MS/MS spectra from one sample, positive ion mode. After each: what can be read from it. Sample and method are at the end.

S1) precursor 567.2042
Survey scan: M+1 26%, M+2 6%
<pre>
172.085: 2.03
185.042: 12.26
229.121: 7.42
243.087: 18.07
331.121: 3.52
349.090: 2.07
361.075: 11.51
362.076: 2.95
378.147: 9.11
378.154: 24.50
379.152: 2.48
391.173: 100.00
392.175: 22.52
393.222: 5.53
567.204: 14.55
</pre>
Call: Likely formula C25H36O13 ([M+Na]+, ion C25H36NaO13+). A better scan would help confirm this. Confidence 0.92. RT 6.6 min. Collision energy 15.
Assigned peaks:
- 567.204: C25H36NaO13+ precursor
- 391.173: C19H28NaO7+
- 243.087: C11H15O6+
- 185.042: C6H10NaO5+

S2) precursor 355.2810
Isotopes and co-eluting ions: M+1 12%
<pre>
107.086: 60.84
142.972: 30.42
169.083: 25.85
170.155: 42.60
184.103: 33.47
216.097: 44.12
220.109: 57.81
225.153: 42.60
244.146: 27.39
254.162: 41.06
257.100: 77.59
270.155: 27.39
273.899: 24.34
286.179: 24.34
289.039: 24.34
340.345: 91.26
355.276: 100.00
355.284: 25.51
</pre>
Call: Fragments with one fitting formula: 170.155 C10H20NO+, 107.086 C8H11+. RT 9.4 min. Collision energy 15.

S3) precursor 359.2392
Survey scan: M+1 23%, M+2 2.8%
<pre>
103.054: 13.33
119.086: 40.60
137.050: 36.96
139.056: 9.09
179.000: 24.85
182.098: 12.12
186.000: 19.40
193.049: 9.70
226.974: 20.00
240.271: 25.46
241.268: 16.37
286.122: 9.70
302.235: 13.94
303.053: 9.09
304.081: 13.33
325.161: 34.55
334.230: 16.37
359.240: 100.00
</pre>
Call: Fragments with one fitting formula: 119.086 C9H11+, 103.054 C8H7+. RT 8.5 min. Collision energy 15.

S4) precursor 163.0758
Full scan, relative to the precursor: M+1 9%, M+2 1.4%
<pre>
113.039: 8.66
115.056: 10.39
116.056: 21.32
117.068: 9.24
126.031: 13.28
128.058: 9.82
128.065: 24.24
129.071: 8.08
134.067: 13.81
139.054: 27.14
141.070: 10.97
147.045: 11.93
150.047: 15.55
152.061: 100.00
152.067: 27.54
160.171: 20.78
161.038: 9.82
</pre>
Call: Tentative composition C10H11O2+. A better scan would help confirm this. Much of the strong signal is not assigned to this ion. RT 5.9 min. Collision energy 15.

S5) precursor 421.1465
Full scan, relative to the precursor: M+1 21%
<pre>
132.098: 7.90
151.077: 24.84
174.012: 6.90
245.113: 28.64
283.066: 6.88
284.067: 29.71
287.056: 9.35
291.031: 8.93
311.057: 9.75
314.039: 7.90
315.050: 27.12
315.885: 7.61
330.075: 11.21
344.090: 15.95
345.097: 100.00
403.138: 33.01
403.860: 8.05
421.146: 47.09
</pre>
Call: Tentative composition C19H26NaO9+. A better scan would help confirm this. RT 6.0 min. Collision energy 15.

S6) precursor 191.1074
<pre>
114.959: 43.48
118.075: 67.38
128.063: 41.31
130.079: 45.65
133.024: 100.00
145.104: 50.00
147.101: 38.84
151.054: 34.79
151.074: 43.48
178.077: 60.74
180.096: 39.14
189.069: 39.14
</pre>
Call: Composition C12H15O2+; not identified further. A better scan would help confirm this. Much of the strong signal is not assigned to this ion. The spectrum may be mixed. RT 5.4 min. Collision energy 15.

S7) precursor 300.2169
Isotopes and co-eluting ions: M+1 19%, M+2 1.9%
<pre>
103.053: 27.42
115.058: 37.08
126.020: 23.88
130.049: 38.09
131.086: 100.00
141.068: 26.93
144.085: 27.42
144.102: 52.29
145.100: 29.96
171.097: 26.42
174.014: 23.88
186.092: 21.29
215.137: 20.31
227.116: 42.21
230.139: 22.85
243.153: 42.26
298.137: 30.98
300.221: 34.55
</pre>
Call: Tentative composition C16H30NO4+. A better scan would help confirm this. Much of the strong signal is not assigned to this ion. RT 6.5 min. Collision energy 15.

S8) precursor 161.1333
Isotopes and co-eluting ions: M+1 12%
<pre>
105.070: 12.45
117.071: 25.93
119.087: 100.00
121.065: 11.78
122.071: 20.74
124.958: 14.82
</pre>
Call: Tentative composition C12H17+. Confidence 0.65. RT 7.4 min. Collision energy 15.
Assigned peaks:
- 119.087: C9H11+ (C3H6 lost)
- 117.071: C9H9+ (C3H8 lost)
- 105.070: C8H9+ (C4H8 lost)

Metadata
Instrument: Waters SYNAPT G2-S
